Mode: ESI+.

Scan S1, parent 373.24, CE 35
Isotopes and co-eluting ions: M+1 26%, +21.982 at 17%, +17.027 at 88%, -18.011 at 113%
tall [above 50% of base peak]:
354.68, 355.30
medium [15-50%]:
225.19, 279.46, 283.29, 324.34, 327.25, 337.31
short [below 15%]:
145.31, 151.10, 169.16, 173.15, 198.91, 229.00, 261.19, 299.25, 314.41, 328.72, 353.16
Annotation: Best ion formula, uncertain: C23H33O4+. The call may need more than this one scan. Retention time: 65.8 min.

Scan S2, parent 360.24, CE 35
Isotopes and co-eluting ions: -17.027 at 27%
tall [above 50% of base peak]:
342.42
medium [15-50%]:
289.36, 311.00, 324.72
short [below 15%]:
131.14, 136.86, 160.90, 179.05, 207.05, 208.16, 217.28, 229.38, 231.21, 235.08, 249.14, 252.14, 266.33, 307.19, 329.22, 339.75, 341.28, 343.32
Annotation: Best ion formula, uncertain: C18H34NO6+. The call may need more than this one scan. Retention time: 65.7 min.

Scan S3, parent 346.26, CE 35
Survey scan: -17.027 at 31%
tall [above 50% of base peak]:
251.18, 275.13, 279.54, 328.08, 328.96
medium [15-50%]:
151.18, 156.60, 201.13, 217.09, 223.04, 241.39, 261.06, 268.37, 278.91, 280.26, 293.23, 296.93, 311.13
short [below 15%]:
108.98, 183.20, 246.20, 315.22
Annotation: Best ion formula, uncertain: C18H36NO5+. The call may need more than this one scan. Retention time: 66.3 min.

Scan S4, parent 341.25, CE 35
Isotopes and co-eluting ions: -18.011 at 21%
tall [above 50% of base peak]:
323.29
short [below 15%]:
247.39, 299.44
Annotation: Best ion formula, uncertain: C23H33O2+. The call may need more than this one scan. Retention time: 67.0 min.

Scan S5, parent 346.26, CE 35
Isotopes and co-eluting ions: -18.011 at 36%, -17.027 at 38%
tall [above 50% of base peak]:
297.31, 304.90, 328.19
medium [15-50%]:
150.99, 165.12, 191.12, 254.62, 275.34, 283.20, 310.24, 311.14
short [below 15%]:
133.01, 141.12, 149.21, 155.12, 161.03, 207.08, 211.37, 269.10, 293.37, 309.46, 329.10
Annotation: Best ion formula, uncertain: C18H36NO5+. The call may need more than this one scan. Retention time: 66.7 min.

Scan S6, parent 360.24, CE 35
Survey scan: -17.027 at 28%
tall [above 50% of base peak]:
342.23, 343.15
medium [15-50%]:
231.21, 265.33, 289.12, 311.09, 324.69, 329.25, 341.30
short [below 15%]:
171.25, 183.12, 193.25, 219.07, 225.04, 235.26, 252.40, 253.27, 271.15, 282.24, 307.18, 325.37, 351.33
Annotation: Best ion formula, uncertain: C18H34NO6+. The call may need more than this one scan. Retention time: 65.7 min.

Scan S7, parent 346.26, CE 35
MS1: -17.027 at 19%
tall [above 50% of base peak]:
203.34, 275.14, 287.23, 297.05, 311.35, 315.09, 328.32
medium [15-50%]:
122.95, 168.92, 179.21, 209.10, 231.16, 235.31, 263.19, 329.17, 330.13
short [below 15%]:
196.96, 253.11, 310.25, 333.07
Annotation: Best ion formula, uncertain: C18H36NO5+. The call may need more than this one scan. Retention time: 67.3 min.

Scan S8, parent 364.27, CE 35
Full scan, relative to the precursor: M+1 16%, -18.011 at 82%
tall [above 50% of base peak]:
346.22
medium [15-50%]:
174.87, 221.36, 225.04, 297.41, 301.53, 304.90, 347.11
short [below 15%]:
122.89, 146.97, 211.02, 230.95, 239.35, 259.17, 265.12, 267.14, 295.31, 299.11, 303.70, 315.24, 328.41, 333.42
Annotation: Best ion formula, uncertain: C18H38NO6+. The call may need more than this one scan. Retention time: 66.1 min.

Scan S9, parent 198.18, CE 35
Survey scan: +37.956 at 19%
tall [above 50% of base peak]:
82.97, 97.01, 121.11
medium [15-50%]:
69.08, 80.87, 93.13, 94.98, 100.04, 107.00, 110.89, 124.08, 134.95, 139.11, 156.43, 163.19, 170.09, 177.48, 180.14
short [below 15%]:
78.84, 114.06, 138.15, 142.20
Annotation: Best ion formula, uncertain: C12H24NO+. The call may need more than this one scan. Retention time: 66.9 min.

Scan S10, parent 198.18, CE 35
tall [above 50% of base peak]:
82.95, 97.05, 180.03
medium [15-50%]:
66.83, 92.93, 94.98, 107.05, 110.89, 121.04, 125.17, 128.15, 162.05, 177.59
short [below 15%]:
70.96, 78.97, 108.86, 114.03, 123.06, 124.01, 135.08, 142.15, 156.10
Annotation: Best ion formula, uncertain: C12H24NO+. The call may need more than this one scan. Retention time: 65.5 min.

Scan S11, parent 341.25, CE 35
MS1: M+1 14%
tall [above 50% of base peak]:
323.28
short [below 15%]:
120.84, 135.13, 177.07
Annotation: Best ion formula, uncertain: C23H33O2+. The call may need more than this one scan. Retention time: 66.2 min.

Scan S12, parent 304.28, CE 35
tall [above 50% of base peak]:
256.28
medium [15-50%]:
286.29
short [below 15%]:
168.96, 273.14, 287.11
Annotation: Best ion formula, uncertain: C17H38NO3+. The call may need more than this one scan. Retention time: 66.0 min.

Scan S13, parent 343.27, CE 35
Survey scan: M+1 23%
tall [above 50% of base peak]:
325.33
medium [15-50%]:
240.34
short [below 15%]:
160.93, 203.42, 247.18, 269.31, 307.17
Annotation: Best ion formula, uncertain: C20H39O2S+. The call may need more than this one scan. Retention time: 67.2 min.

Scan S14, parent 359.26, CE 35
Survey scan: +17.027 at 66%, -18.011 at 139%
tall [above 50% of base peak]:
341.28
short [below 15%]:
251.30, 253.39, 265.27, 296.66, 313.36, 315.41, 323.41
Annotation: Best ion formula, uncertain: C23H35O3+. The call may need more than this one scan. Retention time: 66.3 min.

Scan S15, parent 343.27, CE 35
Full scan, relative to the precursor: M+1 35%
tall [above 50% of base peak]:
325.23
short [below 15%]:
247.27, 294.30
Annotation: Best ion formula, uncertain: C20H39O2S+. The call may need more than this one scan. Retention time: 66.8 min.

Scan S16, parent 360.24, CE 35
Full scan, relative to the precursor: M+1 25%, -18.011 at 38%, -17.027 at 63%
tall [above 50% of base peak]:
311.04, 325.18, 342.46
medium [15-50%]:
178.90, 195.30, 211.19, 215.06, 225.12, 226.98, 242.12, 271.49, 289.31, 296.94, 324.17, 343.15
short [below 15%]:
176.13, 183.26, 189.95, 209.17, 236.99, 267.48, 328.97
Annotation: Best ion formula, uncertain: C18H34NO6+. The call may need more than this one scan. Retention time: 66.6 min.

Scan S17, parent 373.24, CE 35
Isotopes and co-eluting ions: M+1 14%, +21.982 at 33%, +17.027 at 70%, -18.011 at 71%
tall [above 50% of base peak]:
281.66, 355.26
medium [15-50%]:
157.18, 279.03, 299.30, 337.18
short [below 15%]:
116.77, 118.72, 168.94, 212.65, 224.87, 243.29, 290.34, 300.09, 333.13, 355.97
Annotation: Best ion formula, uncertain: C23H33O4+. The call may need more than this one scan. Retention time: 67.0 min.

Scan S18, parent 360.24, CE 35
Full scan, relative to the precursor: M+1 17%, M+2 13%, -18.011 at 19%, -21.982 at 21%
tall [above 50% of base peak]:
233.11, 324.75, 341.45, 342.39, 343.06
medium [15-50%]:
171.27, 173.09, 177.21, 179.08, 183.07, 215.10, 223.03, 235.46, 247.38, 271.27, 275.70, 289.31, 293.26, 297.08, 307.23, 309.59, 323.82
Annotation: Best ion formula, uncertain: C18H34NO6+. The call may need more than this one scan. Retention time: 67.0 min.

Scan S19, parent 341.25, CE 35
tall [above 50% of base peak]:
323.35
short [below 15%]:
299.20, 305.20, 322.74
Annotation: Best ion formula, uncertain: C23H33O2+. The call may need more than this one scan. Retention time: 67.0 min.

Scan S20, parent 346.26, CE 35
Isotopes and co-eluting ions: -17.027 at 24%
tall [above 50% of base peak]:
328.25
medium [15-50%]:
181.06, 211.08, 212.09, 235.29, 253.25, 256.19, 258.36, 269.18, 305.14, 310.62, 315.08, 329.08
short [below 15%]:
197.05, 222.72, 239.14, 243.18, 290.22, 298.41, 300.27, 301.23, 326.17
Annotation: Best ion formula, uncertain: C18H36NO5+. The call may need more than this one scan. Retention time: 65.6 min.

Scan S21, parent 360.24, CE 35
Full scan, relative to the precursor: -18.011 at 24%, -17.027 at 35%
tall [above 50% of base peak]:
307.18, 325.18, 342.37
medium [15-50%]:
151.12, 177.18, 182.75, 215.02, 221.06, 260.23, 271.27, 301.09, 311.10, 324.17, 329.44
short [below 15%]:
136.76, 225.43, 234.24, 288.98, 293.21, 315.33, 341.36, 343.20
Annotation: Best ion formula, uncertain: C18H34NO6+. The call may need more than this one scan. Retention time: 67.3 min.

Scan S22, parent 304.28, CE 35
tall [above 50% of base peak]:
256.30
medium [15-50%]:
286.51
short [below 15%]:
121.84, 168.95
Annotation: Best ion formula, uncertain: C17H38NO3+. The call may need more than this one scan. Retention time: 66.0 min.

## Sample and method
Mass spectrometer: LTQ-FT (Thermo Fisher Scientific)
Sample metadata: blank injection
Dataset: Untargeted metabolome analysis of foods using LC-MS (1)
